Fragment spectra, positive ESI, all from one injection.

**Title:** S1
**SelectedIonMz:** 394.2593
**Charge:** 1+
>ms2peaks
213.1283(110) [C15H17O+]
243.1737(81) [C17H23O+]
285.1855(276) [C19H25O2+]
303.1968(116)
313.1808(95) [C20H25O3+ loss of C2H11NO2]
331.1908(1000) [C20H27O4+ loss of C2H9NO]
349.2021(287) [C20H29O5+ loss of C2H7N]
359.2231(259) [C22H31O4+ loss of H2O + NH3]
371.1451(103)
394.2610(462) [C22H36NO5+ (precursor)]
$$$$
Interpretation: C22H36NO5+; most likely C22H32O5 as [M+NH4]+. No structure assigned. Retention 7.7 min.

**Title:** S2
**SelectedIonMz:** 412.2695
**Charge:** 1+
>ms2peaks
89.0598(495)
99.0442(388) [C5H7O2+]
133.0862(319)
243.1744(277)
285.1848(486) [C19H25O2+]
303.1952(851) [C19H27O3+]
313.1796(376) [C20H25O3+ loss of C2H13NO3]
331.1904(1000) [C20H27O4+ loss of C2H11NO2]
349.2015(977) [C20H29O5+ loss of C2H9NO]
412.2724(358) [C22H38NO6+ (precursor)]
$$$$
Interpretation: Best ion formula, uncertain: C22H38NO6+. Retention 7.6 min.

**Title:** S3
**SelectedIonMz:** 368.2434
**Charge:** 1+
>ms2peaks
147.0805(645) [C10H11O+]
159.1170(269) [C12H15+]
211.1483(469)
229.1590(869)
269.1901(831) [C19H25O+ loss of CH9NO4]
275.1644(759) [C17H23O3+ loss of C3H11NO2]
287.2006(1000) [C19H27O2+ loss of CH7NO3]
315.1955(567) [C20H27O3+ loss of 2 H2O + NH3]
333.2061(604) [C20H29O4+ loss of H2O + NH3]
351.2168(290) [C20H31O5+ loss of NH3]
$$$$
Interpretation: C20H34NO5+; most likely C20H30O5 as [M+NH4]+. No structure assigned. Retention 8.5 min.

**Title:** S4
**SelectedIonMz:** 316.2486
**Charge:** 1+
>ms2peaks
85.0650(952) [C5H9O+]
93.0700(795) [C7H9+]
107.0856(592) [C8H11+]
113.0597(604) [C6H9O2+]
159.1171(460) [C12H15+]
185.1326(535) [C14H17+]
203.1434(727) [C14H19O+]
221.1538(1000) [C14H21O2+ loss of C3H13NO2]
239.1644(613) [C14H23O3+ loss of C3H11NO]
270.1936(426)
$$$$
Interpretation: Best ion formula, uncertain: C17H34NO4+. Retention 7.4 min.

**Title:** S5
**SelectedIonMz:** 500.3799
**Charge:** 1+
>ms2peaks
89.0599(41) [C4H9O2+]
99.0805(44) [C6H11O+]
101.0962(35)
115.0755(102) [C6H11O2+]
117.0911(1000) [C6H13O2+]
175.1331(445) [C9H19O3+]
233.1749(155) [C12H25O4+]
251.1857(37)
291.2164(34)
483.3532(67) [C24H51O9+ loss of NH3]
$$$$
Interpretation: Likely PPG (8), CC(O)COC(C)COC(C)COC(C)COC(C)COC(C)COC(C)COC(C)CO (C24H50O9, [M+NH4]+). Likely class: Organooxygen compounds. Retention 7.8 min.
Chance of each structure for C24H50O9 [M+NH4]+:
  PPG (8), CC(O)COC(C)COC(C)COC(C)COC(C)COC(C)COC(C)COC(C)CO, p=77%
  OCCCOCCCOCCCOCCCOCCCOCCCOCCCOCCCO, p=5%
  CC(O)COC(C)COC(C)COC(C)COCC(C)OCC(C)OCC(C)OCC(C)O, p=4%
  not listed, p=14%

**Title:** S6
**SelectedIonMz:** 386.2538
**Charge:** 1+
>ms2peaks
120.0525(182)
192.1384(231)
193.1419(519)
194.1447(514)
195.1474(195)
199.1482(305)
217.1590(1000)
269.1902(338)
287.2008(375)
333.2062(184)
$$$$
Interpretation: Best ion formula, uncertain: C20H36NO6+. Retention 7.9 min.

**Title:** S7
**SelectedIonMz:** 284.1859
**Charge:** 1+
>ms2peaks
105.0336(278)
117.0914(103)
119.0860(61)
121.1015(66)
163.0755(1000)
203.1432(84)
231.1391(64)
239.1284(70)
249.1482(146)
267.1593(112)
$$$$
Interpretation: C15H26NO4+; most likely C15H22O4 as [M+NH4]+. No structure assigned. Some main peaks are unassigned, so the spectrum may be mixed. Retention 7.7 min.

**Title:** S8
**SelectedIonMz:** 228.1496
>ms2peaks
81.0701(399) [C6H9+]
83.0858(331) [C6H11+]
95.0856(1000) [C7H11+]
97.1013(265) [C7H13+]
109.1013(641) [C8H13+]
119.0857(225) [C9H11+]
133.1012(260)
175.1483(752)
193.1588(344)
228.1497(750) [C14H18N3+ (precursor)]
$$$$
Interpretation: Best ion formula, uncertain: C14H18N3+. Retention 8.0 min.

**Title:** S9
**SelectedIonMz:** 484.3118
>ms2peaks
87.0442(216) [C4H7O2+]
89.0598(1000) [C4H9O2+]
99.0441(286) [C5H7O2+]
99.0805(188) [C6H11O+]
133.0860(659)
145.1013(361) [C11H13+]
153.0547(157) [C8H9O3+]
163.1118(262) [C11H15O+]
191.1067(326) [C12H15O2+]
209.1174(330) [C12H17O3+]
$$$$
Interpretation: C22H46NO10+; most likely C22H42O10 as [M+NH4]+. No structure assigned. Retention 7.3 min.

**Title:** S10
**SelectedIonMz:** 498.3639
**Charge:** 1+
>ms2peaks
87.0443(50) [C4H7O2+]
89.0599(104) [C4H9O2+]
97.0649(197) [C6H9O+]
115.0755(1000) [C6H11O2+]
117.0911(378) [C6H13O2+]
133.0860(80)
155.1429(62) [C10H19O+]
173.1182(45) [C9H17O3+]
175.1330(141) [C9H19O3+]
233.1756(53) [C12H25O4+]
$$$$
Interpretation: C24H52NO9+; most likely C24H48O9 as [M+NH4]+. No structure assigned. Retention 8.2 min.

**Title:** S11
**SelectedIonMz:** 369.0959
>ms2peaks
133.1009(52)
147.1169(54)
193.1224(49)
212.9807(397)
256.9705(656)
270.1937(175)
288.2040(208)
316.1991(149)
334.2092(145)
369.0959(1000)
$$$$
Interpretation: By mass alone: 147.1169 C11H15+. No confident formula. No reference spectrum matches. Retention 8.2 min.

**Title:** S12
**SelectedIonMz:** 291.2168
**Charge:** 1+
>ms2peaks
81.0701(348) [C6H9+]
99.0805(347) [C6H11O+]
107.0856(273) [C8H11+]
115.0755(531) [C6H11O2+]
133.1012(332)
151.1118(237) [C10H15O+]
157.1225(747) [C9H17O2+]
227.1434(208)
245.1539(1000)
273.1486(273)
$$$$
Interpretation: Best ion formula, uncertain: C15H31O5+. This scan alone may not settle the call. Retention 7.6 min.

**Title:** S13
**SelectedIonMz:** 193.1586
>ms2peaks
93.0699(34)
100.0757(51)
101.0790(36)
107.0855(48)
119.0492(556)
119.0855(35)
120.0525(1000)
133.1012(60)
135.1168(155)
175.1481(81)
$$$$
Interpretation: Composition C13H21O+; not identified further. May be an in-source fragment. Some main peaks are unassigned, so the spectrum may be mixed. Retention 8.1 min.

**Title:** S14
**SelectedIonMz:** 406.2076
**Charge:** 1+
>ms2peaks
83.0493(49) [C5H7O+]
89.0598(36)
111.0442(114) [C6H7O2+]
127.0754(40)
155.0704(828) [C8H11O3+]
173.0810(298) [C8H13O4+]
217.1073(161) [C10H17O5+]
261.1334(41) [C12H21O6+]
345.1551(65) [C16H25O8+ loss of C2H7NO]
389.1811(1000) [C18H29O9+ loss of NH3]
$$$$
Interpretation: Tentatively 1,4,7,14,17-pentaoxacyclotricosane-8,13,18,23-tetrone, O=C1CCCCC(=O)OCCOC(=O)CCCCC(=O)OCCOCCO1 or a related isomer (C18H28O9, [M+NH4]+). Retention 7.6 min.
Chance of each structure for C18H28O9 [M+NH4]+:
  1,4,7,14,17-pentaoxacyclotricosane-8,13,18,23-tetrone, O=C1CCCCC(=O)OCCOC(=O)CCCCC(=O)OCCOCCO1, p=36%
  not listed, p=64%

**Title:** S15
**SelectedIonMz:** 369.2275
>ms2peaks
105.0699(107) [C8H9+]
143.0856(258) [C11H11+]
197.1325(96) [C15H17+]
199.1481(1000) [C15H19+]
217.1589(464) [C15H21O+]
245.1538(562)
269.1901(286) [C19H25O+]
287.2007(504) [C19H27O2+ loss of CH6O4]
315.1958(92) [C20H27O3+ loss of 3 H2O]
333.2062(121) [C20H29O4+ loss of 2 H2O]
$$$$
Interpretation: Best ion formula, uncertain: C20H33O6+. Retention 8.3 min.

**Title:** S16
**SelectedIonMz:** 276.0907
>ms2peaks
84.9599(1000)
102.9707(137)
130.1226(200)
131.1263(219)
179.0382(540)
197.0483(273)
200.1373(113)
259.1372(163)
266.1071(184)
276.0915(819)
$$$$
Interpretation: Reads as calcium adduct ion (CaC13H18NO3+). Retention 8.0 min.

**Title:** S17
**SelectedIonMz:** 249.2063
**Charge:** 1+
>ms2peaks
107.0855(514) [C8H11+]
115.1119(1000) [C7H15O+]
117.0911(596) [C6H13O2+]
119.0856(347) [C9H11+]
149.0964(335)
159.1171(507)
173.1538(747) [C10H21O2+ loss of C3H8O2]
203.1066(324)
231.1386(314)
231.1745(516)
$$$$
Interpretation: C13H29O4+; most likely C13H28O4 as [M+H]+. No structure assigned. Retention 8.3 min.

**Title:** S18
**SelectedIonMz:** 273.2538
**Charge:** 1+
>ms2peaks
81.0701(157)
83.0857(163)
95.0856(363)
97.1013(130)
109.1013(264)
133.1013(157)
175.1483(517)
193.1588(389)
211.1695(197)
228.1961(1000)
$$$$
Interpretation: Mass differences fit C2H7N to 228.1961. By mass alone: 109.1013 C8H13+, 97.1013 C7H13+, 95.0856 C7H11+, 83.0857 C6H11+, 81.0701 C6H9+. Ranked ion formulas (unconfirmed): C15H33N2O2+ (71% of fragment height). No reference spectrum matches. Retention 8.3 min.

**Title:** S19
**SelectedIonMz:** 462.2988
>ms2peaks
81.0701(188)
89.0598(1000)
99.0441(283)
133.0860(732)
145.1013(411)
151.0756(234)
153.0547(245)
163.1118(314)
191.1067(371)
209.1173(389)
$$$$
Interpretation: By mass alone: 163.1118 C11H15O+, 153.0547 C8H9O3+, 151.0756 C9H11O2+, 145.1013 C11H13+, 99.0441 C5H7O2+, 89.0598 C4H9O2+, 81.0701 C6H9+. Often a marker: 89.0598 (polyethylene glycol unit); isomers are possible. Ranked ion formulas (unconfirmed): C23H45NO6P+ (100% of fragment height). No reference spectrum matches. Retention 7.3 min.

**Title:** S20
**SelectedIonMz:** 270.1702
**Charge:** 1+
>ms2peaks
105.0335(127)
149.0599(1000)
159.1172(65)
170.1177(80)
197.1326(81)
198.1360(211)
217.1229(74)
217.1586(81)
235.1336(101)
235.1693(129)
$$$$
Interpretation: C14H24NO4+; most likely C14H20O4 as [M+NH4]+. No structure assigned. Some main peaks are unassigned, so the spectrum may be mixed. Retention 7.6 min.

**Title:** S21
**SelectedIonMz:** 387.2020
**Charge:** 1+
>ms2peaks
143.0705(507) [C7H11O3+]
177.1278(84) [C12H17O+]
193.1225(130) [C12H17O2+]
221.1175(341) [C13H17O3+]
239.1281(1000) [C13H19O4+]
249.1125(231)
267.1230(319) [C14H19O5+]
285.1335(311) [C14H21O6+]
295.1183(161)
313.1285(782) [C15H21O7+ loss of C4H10O]
$$$$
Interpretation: Best ion formula, uncertain: C19H31O8+. May be an in-source fragment. Retention 7.8 min.

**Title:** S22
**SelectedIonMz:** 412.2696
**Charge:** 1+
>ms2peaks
87.0440(180) [C4H7O2+]
89.0598(281)
133.0860(207)
135.0803(181) [C9H11O+]
167.1068(205) [C10H15O2+]
215.1436(400) [C15H19O+]
331.1903(210) [C20H27O4+ loss of C2H11NO2]
349.2014(410) [C20H29O5+ loss of C2H9NO]
371.1834(1000)
412.2709(291) [C22H38NO6+ (precursor)]
$$$$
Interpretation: Best ion formula, uncertain: C22H38NO6+. Retention 8.4 min.

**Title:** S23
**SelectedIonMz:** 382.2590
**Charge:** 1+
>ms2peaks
153.0914(265) [C9H13O2+]
255.1745(343) [C18H23O+]
273.1851(588) [C18H25O2+]
283.1698(260) [C19H23O2+ loss of C2H13NO3]
291.1956(230) [C18H27O3+ loss of C3H9NO2]
301.1805(875) [C19H25O3+ loss of C2H11NO2]
319.1906(1000) [C19H27O4+ loss of C2H9NO]
337.2003(218) [C19H29O5+ loss of C2H7N]
347.1852(569)
382.2609(289) [C21H36NO5+ (precursor)]
$$$$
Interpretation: C21H36NO5+; most likely C21H32O5 as [M+NH4]+. No structure assigned. Retention 8.6 min.

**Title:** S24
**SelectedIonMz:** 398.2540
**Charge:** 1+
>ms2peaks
153.0912(412) [C9H13O2+]
191.1068(1000) [C12H15O2+]
233.1175(205)
271.1705(281)
289.1807(361) [C18H25O3+]
299.1654(198)
305.1754(412) [C18H25O4+ loss of C3H11NO2]
317.1762(487)
335.1858(434) [C19H27O5+ loss of C2H9NO]
353.1959(210) [C19H29O6+ loss of C2H7N]
$$$$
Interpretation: Best ion formula, uncertain: C21H36NO6+. Retention 7.9 min.

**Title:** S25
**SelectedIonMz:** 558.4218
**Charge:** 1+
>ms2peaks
99.0805(43) [C6H11O+]
101.0963(34)
115.0755(119) [C6H11O2+]
117.0911(1000) [C6H13O2+]
175.1330(419) [C9H19O3+]
233.1750(136) [C12H25O4+]
$$$$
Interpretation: [M+NH4]+ of C27H56O10; best candidate, uncertain: PPG (9), CC(O)COC(C)COC(C)COC(C)COC(C)COC(C)COC(C)COC(C)COC(C)CO. Likely class: Organooxygen compounds. Retention 8.6 min.
Chance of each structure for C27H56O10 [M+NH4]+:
  PPG (9), CC(O)COC(C)COC(C)COC(C)COC(C)COC(C)COC(C)COC(C)COC(C)CO, p=67%
  not listed, p=33%

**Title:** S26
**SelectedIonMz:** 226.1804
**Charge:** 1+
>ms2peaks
81.0701(354) [C6H9+]
95.0857(301) [C7H11+]
105.0337(333) [C7H5O+]
106.0369(326)
149.0600(432)
150.0634(1000)
163.1484(395) [C12H19+ loss of CH5NO2]
180.1748(667) [C12H22N+ loss of CH2O2]
208.0526(774)
226.1803(881) [C13H24NO2+ (precursor)]
$$$$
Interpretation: Composition C13H24NO2+; not identified further. Retention 7.5 min.

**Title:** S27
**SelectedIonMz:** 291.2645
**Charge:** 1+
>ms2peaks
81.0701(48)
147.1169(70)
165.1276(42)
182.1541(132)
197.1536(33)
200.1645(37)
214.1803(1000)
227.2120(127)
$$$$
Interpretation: Ranked ion formulas (unconfirmed): C15H35N2O3+ (67% of fragment height). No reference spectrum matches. Retention 7.8 min.

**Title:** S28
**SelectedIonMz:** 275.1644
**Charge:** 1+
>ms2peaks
97.0649(46) [C6H9O+]
107.0492(96) [C7H7O+]
109.1012(64) [C8H13+]
133.0649(102) [C9H9O+]
147.0805(350) [C10H11O+]
159.0806(95) [C11H11O+]
173.0962(151) [C12H13O+]
229.1590(294) [C16H21O+ loss of CH2O2]
257.1541(43) [C17H21O2+ loss of H2O]
275.1643(1000) [C17H23O3+ (precursor)]
$$$$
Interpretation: [M+H]+ of C17H22O3; best candidate, uncertain: Podocarpic acid, CC1(C(=O)O)CCCC2(C)c3cc(O)ccc3CCC12. Retention 8.2 min.
Chance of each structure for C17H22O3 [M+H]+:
  Podocarpic acid, CC1(C(=O)O)CCCC2(C)c3cc(O)ccc3CCC12, p=62%
  13-Hydroxy-8,11,13-podocarpatrien-18-oic acid, CC1(C(=O)O)CCCC2(C)c3ccc(O)cc3CCC12, p=9%
  CC12CCC(=O)C=C1CCC1C2=CCCC1(C)C(=O)O, p=7%
  not listed, p=22%

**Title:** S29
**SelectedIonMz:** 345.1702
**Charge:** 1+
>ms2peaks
107.0856(104) [C8H11+]
133.1012(99)
147.1169(175) [C11H15+]
243.1383(133) [C16H19O2+]
281.1908(99)
299.1649(100) [C19H23O3+ loss of CH2O2]
299.2014(453)
309.1849(107)
327.1978(184)
345.1697(1000) [C20H25O5+ (precursor)]
$$$$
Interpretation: Best ion formula, uncertain: C20H25O5+. Retention 7.9 min.

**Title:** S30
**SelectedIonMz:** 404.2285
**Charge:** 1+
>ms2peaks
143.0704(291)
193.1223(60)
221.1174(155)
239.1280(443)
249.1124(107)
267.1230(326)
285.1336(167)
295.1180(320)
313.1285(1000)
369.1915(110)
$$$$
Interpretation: Best ion formula, uncertain: C19H34NO8+. This scan alone may not settle the call. Some main peaks are unassigned, so the spectrum may be mixed. Retention 7.7 min.

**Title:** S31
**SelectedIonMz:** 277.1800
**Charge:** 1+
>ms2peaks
97.0649(76) [C6H9O+]
109.0649(192) [C7H9O+]
121.1012(219) [C9H13+]
123.0805(389) [C8H11O+]
139.1118(77) [C9H15O+]
149.0963(57) [C10H13O+]
173.1326(85) [C13H17+]
213.1639(230) [C16H21+ loss of CH2O2 + H2O]
231.1746(615) [C16H23O+ loss of CH2O2]
277.1801(1000) [C17H25O3+ (precursor)]
$$$$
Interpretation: [M+H]+ of C17H24O3; best candidate, uncertain: 13-Keto-8(14)-Podocarpen-18-oic acid, CC1(C(=O)O)CCCC2(C)C3CCC(=O)C=C3CCC12. Retention 8.1 min.
Chance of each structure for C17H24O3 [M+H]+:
  13-Keto-8(14)-Podocarpen-18-oic acid, CC1(C(=O)O)CCCC2(C)C3CCC(=O)C=C3CCC12, p=61%
  CC1(C(=O)O)CCC2C(CCC3=CC(=O)CCC32C)C1, p=4%
  CC(C)=C1CC(C)(C(=O)O)C23CCCC12CC(=O)CC3, p=3%
  not listed, p=32%

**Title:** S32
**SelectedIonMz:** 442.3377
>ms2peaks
81.0701(48) [C6H9+]
87.0442(186) [C4H7O2+]
89.0598(425) [C4H9O2+]
99.0441(1000) [C5H7O2+]
99.0805(65) [C6H11O+]
117.0548(61) [C5H9O3+]
117.0910(167) [C6H13O2+]
133.0860(266)
175.1329(72) [C9H19O3+]
177.1123(59) [C8H17O4+]
$$$$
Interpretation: Tentatively PPG (7), CC(O)COC(C)COC(C)COC(C)COC(C)COC(C)COC(C)CO or a related isomer (C21H44O8, [M+NH4]+). Retention 7.3 min.

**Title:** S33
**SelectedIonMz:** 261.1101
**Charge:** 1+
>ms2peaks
89.0599(32) [C4H9O2+]
95.0856(12) [C7H11+]
99.0442(244) [C5H7O2+]
123.0804(15) [C8H11O+]
143.0705(194) [C7H11O3+]
145.1225(12)
197.1329(15)
215.1434(32)
243.1408(58)
261.1101(1000) [C13H18NaO4+ (precursor)]
$$$$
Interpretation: C13H18NaO4+; most likely C13H18O4 as [M+Na]+. No structure assigned. Retention 7.7 min.

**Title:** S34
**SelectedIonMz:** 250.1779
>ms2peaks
91.0543(31) [C7H7+]
93.0700(155) [C7H9+]
95.0855(20) [C7H11+]
96.0808(42) [C6H10N+]
114.0914(157) [C6H12NO+]
119.0855(23) [C9H11+]
137.0961(31) [C9H13O+]
140.1071(110) [C8H14NO+]
152.1071(52) [C9H14NO+ loss of C4H11NaO]
250.1784(1000) [C13H25NNaO2+ (precursor)]
$$$$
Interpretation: Tentatively 13-aminotridec-8-enoic acid, NCCCCC=CCCCCCCC(=O)O or a related isomer (C13H25NO2, [M+Na]+). Likely class: Fatty Acyls. This ion alone may not settle the call. Retention 8.2 min.

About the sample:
Source given for the study: environmental samples
Mass spectrometer: Q Exactive
Study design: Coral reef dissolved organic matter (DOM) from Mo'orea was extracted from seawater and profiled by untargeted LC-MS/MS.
Material: seawater DOM (PPL extract)
Method: Q Exactive LC-MS/MS, PPL extract
Setting: coral reef, Mo'orea
Study: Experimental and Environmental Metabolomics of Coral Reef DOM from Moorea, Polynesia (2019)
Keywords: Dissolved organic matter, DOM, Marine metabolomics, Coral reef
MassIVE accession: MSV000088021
